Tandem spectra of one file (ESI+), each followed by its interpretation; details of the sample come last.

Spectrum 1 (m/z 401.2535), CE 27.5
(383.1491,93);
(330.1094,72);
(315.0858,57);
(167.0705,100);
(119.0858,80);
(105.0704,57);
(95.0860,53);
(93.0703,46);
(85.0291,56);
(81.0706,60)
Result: C21H37O7+; most likely C21H36O7 as [M+H]+. No structure assigned. (p = 0.81).
Assigned peaks: 81.0706 = C6H9+; 85.0291 = C4H5O2+; 93.0703 = C7H9+; 95.0860 = C7H11+; 105.0704 = C8H9+; 119.0858 = C9H11+; 167.0705 = C9H11O3+

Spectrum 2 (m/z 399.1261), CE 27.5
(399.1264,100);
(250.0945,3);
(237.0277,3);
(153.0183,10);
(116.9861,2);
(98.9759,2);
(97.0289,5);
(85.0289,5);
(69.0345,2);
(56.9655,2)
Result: Small ions: 97.0289 C5H5O2+, 85.0289 C4H5O2+. No formula scored well. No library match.

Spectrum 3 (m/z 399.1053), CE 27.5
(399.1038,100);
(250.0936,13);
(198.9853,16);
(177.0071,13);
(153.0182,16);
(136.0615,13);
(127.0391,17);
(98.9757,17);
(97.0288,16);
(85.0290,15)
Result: Small ions: 127.0391 C6H7O3+, 97.0288 C5H5O2+, 85.0290 C4H5O2+. No formula scored well. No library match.

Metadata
Species named by the depositors: Vernicia fordii
Mass spectrometer: Q Exactive
Data set: Reference metabolome of Vernicia fordii, several tissues, redundant spectra removed
